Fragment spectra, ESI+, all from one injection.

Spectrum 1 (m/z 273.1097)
273.1093 ; intensité 1000 (C14H18NaO4+ precursor) | 217.1430 ; intensité 131 | 153.1272 ; intensité 99 (C10H17O+) | 135.1168 ; intensité 168 (C10H15+) | 125.0961 ; intensité 93 (C8H13O+) | 118.0500 ; intensité 80 | 107.0858 ; intensité 65 (C8H11+) | 97.1015 ; intensité 57 (C7H13+) | 95.0859 ; intensité 54 (C7H11+) | 81.0705 ; intensité 54 (C6H9+)
Which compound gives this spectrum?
Tentative composition C14H18NaO4+. Confidence 0.68. Retention 3.4 min.
Candidates for C14H18O4 [M+Na]+, with the chance of each: 0.12 Cinoxate, CCOCCOC(=O)C=Cc1ccc(OC)cc1; 0.88 something else

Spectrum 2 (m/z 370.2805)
353.2526 ; intensité 165 | 189.1484 ; intensité 183 (C10H21O3+) | 145.1222 ; intensité 501 (C8H17O2+) | 133.0860 ; intensité 173 (C6H13O3+) | 131.1067 ; intensité 98 (C7H15O2+) | 101.0964 ; intensité 292 (C6H13O+) | 99.0444 ; intensité 64 (C5H7O2+) | 89.0602 ; intensité 1000 (C4H9O2+) | 87.0446 ; intensité 63 (C4H7O2+) | 83.0860 ; intensité 88 (C6H11+)
Which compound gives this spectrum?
Likely formula C17H36O7 ([M+NH4]+, ion C17H40NO7+). Likely class: Organooxygen compounds. Confidence 0.79. Retention 3.4 min.

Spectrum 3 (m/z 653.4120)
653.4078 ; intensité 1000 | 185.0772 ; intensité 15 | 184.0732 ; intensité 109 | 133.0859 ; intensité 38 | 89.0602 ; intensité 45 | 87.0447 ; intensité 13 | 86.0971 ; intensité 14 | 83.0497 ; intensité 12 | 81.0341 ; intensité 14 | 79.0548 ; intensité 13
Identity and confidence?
Fragments with one fitting formula: 133.0859 C6H13O3+, 89.0602 C4H9O2+, 87.0447 C4H7O2+, 83.0497 C5H7O+, 81.0341 C5H5O+, 79.0548 C6H7+. Possible markers: 133.0859 (polyethylene glycol unit), 89.0602 (polyethylene glycol unit). Retention 3.5 min.

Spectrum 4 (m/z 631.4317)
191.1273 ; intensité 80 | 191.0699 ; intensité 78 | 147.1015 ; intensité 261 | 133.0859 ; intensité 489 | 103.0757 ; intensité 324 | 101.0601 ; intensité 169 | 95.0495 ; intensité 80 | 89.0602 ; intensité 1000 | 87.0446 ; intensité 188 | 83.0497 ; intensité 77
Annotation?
Fragments with one fitting formula: 147.1015 C7H15O3+, 133.0859 C6H13O3+, 103.0757 C5H11O2+, 101.0601 C5H9O2+, 95.0495 C6H7O+, 89.0602 C4H9O2+, 87.0446 C4H7O2+, 83.0497 C5H7O+. Possible markers: 133.0859 (polyethylene glycol unit), 89.0602 (polyethylene glycol unit). Retention 3.5 min.

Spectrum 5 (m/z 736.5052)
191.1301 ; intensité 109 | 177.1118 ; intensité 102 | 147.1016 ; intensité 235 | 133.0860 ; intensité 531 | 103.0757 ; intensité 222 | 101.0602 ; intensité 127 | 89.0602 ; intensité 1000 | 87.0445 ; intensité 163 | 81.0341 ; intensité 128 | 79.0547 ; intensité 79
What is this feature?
Fragments with one fitting formula: 147.1016 C7H15O3+, 133.0860 C6H13O3+, 103.0757 C5H11O2+, 101.0602 C5H9O2+, 89.0602 C4H9O2+, 87.0445 C4H7O2+, 81.0341 C5H5O+, 79.0547 C6H7+. Possible markers: 133.0860 (polyethylene glycol unit), 89.0602 (polyethylene glycol unit). Retention 3.6 min.

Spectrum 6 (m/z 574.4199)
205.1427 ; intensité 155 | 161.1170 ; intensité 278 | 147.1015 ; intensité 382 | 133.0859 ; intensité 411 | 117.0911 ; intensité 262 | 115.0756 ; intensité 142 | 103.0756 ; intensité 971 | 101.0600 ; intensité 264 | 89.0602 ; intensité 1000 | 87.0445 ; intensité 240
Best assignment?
Fragments with one fitting formula: 147.1015 C7H15O3+, 133.0859 C6H13O3+, 117.0911 C6H13O2+, 115.0756 C6H11O2+, 103.0756 C5H11O2+, 101.0600 C5H9O2+, 89.0602 C4H9O2+, 87.0445 C4H7O2+. Possible markers: 133.0859 (polyethylene glycol unit), 89.0602 (polyethylene glycol unit). Retention 3.7 min.

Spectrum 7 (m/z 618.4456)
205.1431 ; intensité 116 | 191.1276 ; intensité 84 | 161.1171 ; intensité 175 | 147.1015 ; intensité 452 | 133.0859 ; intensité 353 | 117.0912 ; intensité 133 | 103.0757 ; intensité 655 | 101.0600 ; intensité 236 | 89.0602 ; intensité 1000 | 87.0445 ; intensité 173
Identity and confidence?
Fragments with one fitting formula: 161.1171 C8H17O3+, 147.1015 C7H15O3+, 133.0859 C6H13O3+, 117.0912 C6H13O2+, 103.0757 C5H11O2+, 101.0600 C5H9O2+, 89.0602 C4H9O2+, 87.0445 C4H7O2+. Possible markers: 133.0859 (polyethylene glycol unit), 89.0602 (polyethylene glycol unit). Retention 3.7 min.

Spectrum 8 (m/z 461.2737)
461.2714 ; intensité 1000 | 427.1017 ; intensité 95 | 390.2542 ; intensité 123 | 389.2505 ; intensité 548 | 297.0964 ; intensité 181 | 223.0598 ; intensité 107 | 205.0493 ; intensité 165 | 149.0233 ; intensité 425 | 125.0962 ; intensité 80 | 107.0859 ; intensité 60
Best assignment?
Fragments with one fitting formula: 149.0233 C8H5O3+, 125.0962 C8H13O+, 107.0859 C8H11+. Possible markers: 149.0233 (phthalate). Retention 3.7 min.

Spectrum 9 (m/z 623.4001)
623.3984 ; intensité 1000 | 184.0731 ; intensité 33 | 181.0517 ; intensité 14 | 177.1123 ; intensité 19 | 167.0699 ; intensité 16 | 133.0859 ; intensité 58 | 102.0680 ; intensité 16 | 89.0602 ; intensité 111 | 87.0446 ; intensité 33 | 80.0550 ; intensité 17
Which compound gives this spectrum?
Fragments with one fitting formula: 133.0859 C6H13O3+, 89.0602 C4H9O2+, 87.0446 C4H7O2+. Possible markers: 133.0859 (polyethylene glycol unit), 89.0602 (polyethylene glycol unit). Retention 3.7 min.

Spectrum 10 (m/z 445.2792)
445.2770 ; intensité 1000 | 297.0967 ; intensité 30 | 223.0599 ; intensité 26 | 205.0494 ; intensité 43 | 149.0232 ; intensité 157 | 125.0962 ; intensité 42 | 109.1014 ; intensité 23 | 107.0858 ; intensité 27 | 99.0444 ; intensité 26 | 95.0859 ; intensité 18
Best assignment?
Fragments with one fitting formula: 149.0232 C8H5O3+, 125.0962 C8H13O+, 109.1014 C8H13+, 107.0858 C8H11+, 99.0444 C5H7O2+, 95.0859 C7H11+. Possible markers: 149.0232 (phthalate). Retention 3.7 min.

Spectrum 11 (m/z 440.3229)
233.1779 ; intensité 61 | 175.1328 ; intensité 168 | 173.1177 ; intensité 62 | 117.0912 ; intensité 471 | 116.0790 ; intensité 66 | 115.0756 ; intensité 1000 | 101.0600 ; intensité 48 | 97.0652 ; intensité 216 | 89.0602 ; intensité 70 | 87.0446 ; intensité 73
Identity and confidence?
Fragments with one fitting formula: 173.1177 C9H17O3+, 117.0912 C6H13O2+, 115.0756 C6H11O2+, 97.0652 C6H9O+, 89.0602 C4H9O2+, 87.0446 C4H7O2+. Retention 3.7 min.

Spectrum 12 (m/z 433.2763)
433.2769 ; intensité 1000 (C20H42NaO8+ precursor) | 417.2652 ; intensité 31 | 377.2316 ; intensité 28 | 319.1513 ; intensité 28 | 209.0806 ; intensité 25 | 181.0493 ; intensité 33 | 167.0702 ; intensité 22 (C9H11O3+) | 133.0858 ; intensité 21 (C6H13O3+) | 107.0857 ; intensité 21 (C8H11+) | 89.0602 ; intensité 48 (C4H9O2+)
What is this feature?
Likely formula C20H42O8 ([M+Na]+, ion C20H42NaO8+). Likely class: Organooxygen compounds. Another ion of the same compound would help confirm this. Confidence 0.90. Retention 3.7 min.

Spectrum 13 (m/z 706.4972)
191.1276 ; intensité 121 (C9H19O4+) | 177.1145 ; intensité 84 | 161.1170 ; intensité 86 (C8H17O3+) | 147.1015 ; intensité 323 (C7H15O3+) | 133.0860 ; intensité 475 (C6H13O3+) | 103.0757 ; intensité 426 (C5H11O2+) | 101.0601 ; intensité 188 (C5H9O2+) | 89.0602 ; intensité 1000 (C4H9O2+) | 87.0446 ; intensité 161 (C4H7O2+) | 81.0341 ; intensité 89 (C5H5O+)
What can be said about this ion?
Tentative composition C33H72NO14+. Confidence 0.53. Retention 3.7 min.

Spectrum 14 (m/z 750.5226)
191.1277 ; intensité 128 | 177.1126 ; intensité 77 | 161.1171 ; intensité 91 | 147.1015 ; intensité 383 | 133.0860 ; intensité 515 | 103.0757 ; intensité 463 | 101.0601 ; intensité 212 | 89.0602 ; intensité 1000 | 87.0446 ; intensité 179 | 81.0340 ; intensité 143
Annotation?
Fragments with one fitting formula: 161.1171 C8H17O3+, 147.1015 C7H15O3+, 133.0860 C6H13O3+, 103.0757 C5H11O2+, 101.0601 C5H9O2+, 89.0602 C4H9O2+, 87.0446 C4H7O2+, 81.0340 C5H5O+. Possible markers: 133.0860 (polyethylene glycol unit), 89.0602 (polyethylene glycol unit). Retention 3.7 min.

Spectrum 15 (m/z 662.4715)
191.1277 ; intensité 92 (C9H19O4+) | 177.1122 ; intensité 122 (C8H17O4+) | 161.1173 ; intensité 83 (C8H17O3+) | 147.1015 ; intensité 262 (C7H15O3+) | 133.0860 ; intensité 550 (C6H13O3+) | 103.0757 ; intensité 306 (C5H11O2+) | 101.0602 ; intensité 159 (C5H9O2+) | 95.0496 ; intensité 70 (C6H7O+) | 89.0602 ; intensité 1000 (C4H9O2+) | 87.0446 ; intensité 179 (C4H7O2+)
Which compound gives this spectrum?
Likely formula C31H64O13 ([M+NH4]+, ion C31H68NO13+). Likely class: Organooxygen compounds. Confidence 0.79. Retention 3.7 min.

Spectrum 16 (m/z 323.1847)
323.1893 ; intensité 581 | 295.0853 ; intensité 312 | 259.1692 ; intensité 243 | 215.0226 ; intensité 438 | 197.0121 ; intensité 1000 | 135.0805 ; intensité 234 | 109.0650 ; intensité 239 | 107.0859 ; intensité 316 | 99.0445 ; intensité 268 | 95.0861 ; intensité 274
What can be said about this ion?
Neutral losses: CH2O2 + H2O to 259.1692. Fragments with one fitting formula: 135.0805 C9H11O+, 109.0650 C7H9O+, 107.0859 C8H11+, 99.0445 C5H7O2+, 95.0861 C7H11+. Retention 3.8 min.

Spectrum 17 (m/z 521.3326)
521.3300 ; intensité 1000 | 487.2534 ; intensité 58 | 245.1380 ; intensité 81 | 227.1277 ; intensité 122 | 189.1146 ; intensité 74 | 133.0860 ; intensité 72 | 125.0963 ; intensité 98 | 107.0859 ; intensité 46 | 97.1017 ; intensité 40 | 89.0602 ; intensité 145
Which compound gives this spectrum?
Fragments with one fitting formula: 133.0860 C6H13O3+, 125.0963 C8H13O+, 107.0859 C8H11+, 97.1017 C7H13+, 89.0602 C4H9O2+. Possible markers: 133.0860 (polyethylene glycol unit), 89.0602 (polyethylene glycol unit). Tentative formulas, best first: C27H45N4O6+ (score 0.11, explains 83%). Retention 3.8 min.

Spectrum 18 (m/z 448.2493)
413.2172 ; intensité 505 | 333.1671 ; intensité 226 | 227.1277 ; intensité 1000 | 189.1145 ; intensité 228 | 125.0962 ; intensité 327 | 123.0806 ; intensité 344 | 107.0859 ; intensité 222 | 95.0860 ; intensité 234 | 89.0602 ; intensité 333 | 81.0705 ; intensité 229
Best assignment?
Fragments with one fitting formula: 125.0962 C8H13O+, 123.0806 C8H11O+, 107.0859 C8H11+, 95.0860 C7H11+, 89.0602 C4H9O2+, 81.0705 C6H9+. Possible markers: 89.0602 (polyethylene glycol unit). Retention 3.9 min.

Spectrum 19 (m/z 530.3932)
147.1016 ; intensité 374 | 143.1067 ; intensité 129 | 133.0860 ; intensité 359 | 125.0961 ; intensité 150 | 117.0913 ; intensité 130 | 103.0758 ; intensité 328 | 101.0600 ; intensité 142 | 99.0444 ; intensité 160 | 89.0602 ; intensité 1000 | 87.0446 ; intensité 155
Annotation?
Fragments with one fitting formula: 147.1016 C7H15O3+, 143.1067 C8H15O2+, 133.0860 C6H13O3+, 125.0961 C8H13O+, 117.0913 C6H13O2+, 103.0758 C5H11O2+, 101.0600 C5H9O2+, 99.0444 C5H7O2+, 89.0602 C4H9O2+, 87.0446 C4H7O2+. Possible markers: 133.0860 (polyethylene glycol unit), 89.0602 (polyethylene glycol unit). Retention 3.9 min.

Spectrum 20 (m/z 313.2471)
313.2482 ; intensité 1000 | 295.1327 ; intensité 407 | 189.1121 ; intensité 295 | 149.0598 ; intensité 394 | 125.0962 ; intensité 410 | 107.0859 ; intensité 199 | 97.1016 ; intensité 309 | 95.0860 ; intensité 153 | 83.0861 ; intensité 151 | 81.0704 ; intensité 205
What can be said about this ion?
Fragments with one fitting formula: 125.0962 C8H13O+, 107.0859 C8H11+, 97.1016 C7H13+, 95.0860 C7H11+, 83.0861 C6H11+, 81.0704 C6H9+. Retention 3.9 min.

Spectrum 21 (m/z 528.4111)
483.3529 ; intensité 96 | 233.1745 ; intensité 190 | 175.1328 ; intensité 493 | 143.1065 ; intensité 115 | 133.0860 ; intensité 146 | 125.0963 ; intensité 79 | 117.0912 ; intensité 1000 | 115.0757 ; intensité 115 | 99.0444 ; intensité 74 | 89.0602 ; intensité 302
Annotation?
Fragments with one fitting formula: 143.1065 C8H15O2+, 133.0860 C6H13O3+, 125.0963 C8H13O+, 117.0912 C6H13O2+, 115.0757 C6H11O2+, 99.0444 C5H7O2+, 89.0602 C4H9O2+. Possible markers: 89.0602 (polyethylene glycol unit). Retention 3.9 min.

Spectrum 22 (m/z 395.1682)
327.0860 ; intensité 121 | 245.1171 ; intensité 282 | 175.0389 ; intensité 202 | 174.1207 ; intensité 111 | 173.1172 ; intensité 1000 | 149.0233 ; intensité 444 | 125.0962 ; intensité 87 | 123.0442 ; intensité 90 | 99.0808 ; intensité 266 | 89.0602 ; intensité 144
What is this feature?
Fragments with one fitting formula: 173.1172 C9H17O3+, 149.0233 C8H5O3+, 125.0962 C8H13O+, 123.0442 C7H7O2+, 99.0808 C6H11O+, 89.0602 C4H9O2+. Possible markers: 149.0233 (phthalate). Retention 3.9 min.

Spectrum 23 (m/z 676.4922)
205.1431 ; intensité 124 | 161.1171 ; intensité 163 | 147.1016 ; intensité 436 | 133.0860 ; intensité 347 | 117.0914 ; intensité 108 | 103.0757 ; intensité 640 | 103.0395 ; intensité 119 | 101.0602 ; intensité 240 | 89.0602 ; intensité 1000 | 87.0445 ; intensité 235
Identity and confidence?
Fragments with one fitting formula: 161.1171 C8H17O3+, 147.1016 C7H15O3+, 133.0860 C6H13O3+, 117.0914 C6H13O2+, 103.0757 C5H11O2+, 103.0395 C4H7O3+, 101.0602 C5H9O2+, 89.0602 C4H9O2+, 87.0445 C4H7O2+. Possible markers: 133.0860 (polyethylene glycol unit), 89.0602 (polyethylene glycol unit). Retention 4.0 min.

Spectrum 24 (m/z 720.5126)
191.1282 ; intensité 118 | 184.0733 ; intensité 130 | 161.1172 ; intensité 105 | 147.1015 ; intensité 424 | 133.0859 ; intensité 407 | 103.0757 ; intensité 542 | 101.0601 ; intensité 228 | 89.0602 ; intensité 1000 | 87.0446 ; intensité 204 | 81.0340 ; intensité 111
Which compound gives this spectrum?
Fragments with one fitting formula: 161.1172 C8H17O3+, 147.1015 C7H15O3+, 133.0859 C6H13O3+, 103.0757 C5H11O2+, 101.0601 C5H9O2+, 89.0602 C4H9O2+, 87.0446 C4H7O2+, 81.0340 C5H5O+. Possible markers: 133.0859 (polyethylene glycol unit), 89.0602 (polyethylene glycol unit). Retention 4.0 min.

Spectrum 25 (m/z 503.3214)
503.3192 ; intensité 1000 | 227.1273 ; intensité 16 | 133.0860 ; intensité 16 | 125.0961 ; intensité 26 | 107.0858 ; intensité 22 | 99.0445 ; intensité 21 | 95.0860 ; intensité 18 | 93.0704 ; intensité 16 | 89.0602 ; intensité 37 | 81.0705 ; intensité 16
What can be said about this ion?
Tentative formulas, best first: C26H47O9+ (score 0.88, explains 95%). Top candidate: [M+H]+ of C26H46O9. Under C26H47O9+: assigned ions: 227.1273 C12H19O4+, 133.0860 C6H13O3+, 125.0961 C8H13O+, 107.0858 C8H11+, 99.0445 C5H7O2+, 95.0860 C7H11+, 93.0704 C7H9+, 89.0602 C4H9O2+, 81.0705 C6H9+. Retention 4.0 min.

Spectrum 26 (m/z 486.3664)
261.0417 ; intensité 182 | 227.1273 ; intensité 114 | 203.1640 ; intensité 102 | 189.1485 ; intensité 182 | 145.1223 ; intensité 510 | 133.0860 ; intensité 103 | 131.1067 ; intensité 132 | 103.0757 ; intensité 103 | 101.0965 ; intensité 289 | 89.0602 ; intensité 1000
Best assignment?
Fragments with one fitting formula: 145.1223 C8H17O2+, 133.0860 C6H13O3+, 131.1067 C7H15O2+, 103.0757 C5H11O2+, 101.0965 C6H13O+, 89.0602 C4H9O2+. Possible markers: 89.0602 (polyethylene glycol unit). Retention 4.1 min.

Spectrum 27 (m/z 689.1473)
689.1473 ; intensité 1000 (C33H30NaO15+ precursor) | 541.1314 ; intensité 69 (C25H26NaO12+) | 427.1020 ; intensité 72 | 279.0865 ; intensité 105 (C14H15O6+) | 263.0522 ; intensité 71 (C11H12NaO6+) | 205.0494 ; intensité 202 (C11H9O4+) | 149.0233 ; intensité 699 (C8H5O3+) | 133.0861 ; intensité 67 (C6H13O3+) | 89.0602 ; intensité 140 (C4H9O2+) | 87.0445 ; intensité 94 (C4H7O2+)
Annotation?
Likely formula C33H30O15 ([M+Na]+, ion C33H30NaO15+). Another ion of the same compound would help confirm this. Confidence 0.90. Retention 4.1 min.

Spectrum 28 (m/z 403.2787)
271.2459 ; intensité 201 | 270.2426 ; intensité 1000 (C16H32NO2+) | 227.1273 ; intensité 22 | 189.1121 ; intensité 24 | 125.0962 ; intensité 32 | 107.0859 ; intensité 20 | 95.0860 ; intensité 37 | 81.0705 ; intensité 22
Best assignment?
Tentative composition C20H39N2O6+. Confidence 0.52. Retention 4.1 min.
Candidates for C20H38N2O6 [M+H]+, with the chance of each: 0.43 CCCCCCCCCCCC(=O)N(CCO)CCN(CC(=O)O)CC(=O)O; 0.57 something else

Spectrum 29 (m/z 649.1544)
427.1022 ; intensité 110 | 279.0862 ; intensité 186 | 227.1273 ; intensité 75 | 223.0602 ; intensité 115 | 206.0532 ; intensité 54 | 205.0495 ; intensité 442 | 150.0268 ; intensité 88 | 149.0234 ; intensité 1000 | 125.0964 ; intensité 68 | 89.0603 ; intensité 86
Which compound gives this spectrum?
Fragments with one fitting formula: 125.0964 C8H13O+, 89.0603 C4H9O2+. Retention 4.1 min.

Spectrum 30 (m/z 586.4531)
233.1744 ; intensité 173 (C12H25O4+) | 175.1329 ; intensité 436 (C9H19O3+) | 133.0860 ; intensité 171 (C6H13O3+) | 125.0962 ; intensité 136 (C8H13O+) | 117.0912 ; intensité 1000 (C6H13O2+) | 115.0756 ; intensité 132 (C6H11O2+) | 103.0756 ; intensité 83 (C5H11O2+) | 101.0601 ; intensité 102 (C5H9O2+) | 89.0602 ; intensité 354 (C4H9O2+) | 87.0445 ; intensité 105 (C4H7O2+)
Best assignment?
Tentative composition C29H64NO10+. The call may need more than this one scan. Confidence 0.66. Retention 4.2 min.

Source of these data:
Source given for the study: environmental samples
Mass spectrometer: Q-Exactive
Preparation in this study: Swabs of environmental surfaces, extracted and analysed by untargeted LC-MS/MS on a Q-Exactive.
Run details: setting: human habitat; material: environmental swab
Title: MS Human Habitat Group 2
Repository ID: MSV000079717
